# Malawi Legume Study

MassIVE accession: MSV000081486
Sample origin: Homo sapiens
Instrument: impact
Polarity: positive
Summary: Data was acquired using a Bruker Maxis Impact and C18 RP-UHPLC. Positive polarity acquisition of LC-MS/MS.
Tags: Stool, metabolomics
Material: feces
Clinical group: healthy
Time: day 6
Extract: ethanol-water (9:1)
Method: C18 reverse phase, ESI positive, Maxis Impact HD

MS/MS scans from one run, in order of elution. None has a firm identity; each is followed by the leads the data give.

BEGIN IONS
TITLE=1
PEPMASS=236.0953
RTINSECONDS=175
121.066 70 C8H9O+
162.027 95
162.059 999 C6H12NO2S+
163.052 63
170.969 82
181.092 63
184.036 76
190.026 67
190.053 73 C7H12NO3S+
192.025 105
192.074 120
201.010 70
207.019 120
209.989 73
213.924 63
220.181 79
226.179 108
229.996 89
END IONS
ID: Tentative composition C9H18NO4S+. Confidence 0.55.
Candidates for C9H17NO4S [M+H]+, with the chance of each: ethyl 1-methylsulfonylpiperidine-4-carboxylate, CCOC(=O)C1CCN(S(C)(=O)=O)CC1, p=29%; ethyl 1-methylsulfonylpiperidine-3-carboxylate, CCOC(=O)C1CCCN(S(C)(=O)=O)C1, p=5%; other, p=66%

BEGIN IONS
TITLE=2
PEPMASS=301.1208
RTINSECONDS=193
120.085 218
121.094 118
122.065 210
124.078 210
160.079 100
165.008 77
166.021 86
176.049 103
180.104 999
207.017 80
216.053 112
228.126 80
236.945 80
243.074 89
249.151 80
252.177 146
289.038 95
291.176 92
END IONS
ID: Tentative composition C16H17N2O4+. A better scan would help confirm this. Some main peaks are unassigned, so the spectrum may be mixed.

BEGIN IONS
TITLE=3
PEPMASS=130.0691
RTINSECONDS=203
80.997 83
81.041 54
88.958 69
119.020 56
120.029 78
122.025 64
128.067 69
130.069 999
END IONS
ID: Tentative composition C6H12NS+. A better scan would help confirm this.

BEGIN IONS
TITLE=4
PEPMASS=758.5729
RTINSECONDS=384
125.001 38
184.076 999 C12H10NO+
185.079 104
187.080 36
238.965 40
331.225 41 C21H31O3+
339.221 67
357.224 78 C26H29O+
470.211 38
483.731 33
490.132 40
496.375 36
518.988 44
615.343 44
685.418 42
689.819 36
718.346 46
758.576 383 precursor
END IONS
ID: C42H81NO8P+; most likely C42H80NO8P as [M+H]+. No structure assigned. Confidence 0.93.

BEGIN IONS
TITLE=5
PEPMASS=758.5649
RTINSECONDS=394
86.101 28
104.108 20
125.001 22
151.080 21
184.076 999 C12H10NO+
185.076 45
451.675 20
452.739 26
463.158 30
495.448 20
499.791 25
615.870 21
655.159 21
659.944 25
689.452 22
695.827 30
739.640 38
758.571 480 precursor
END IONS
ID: C42H81NO8P+; most likely C42H80NO8P as [M+H]+. No structure assigned. Confidence 0.74.
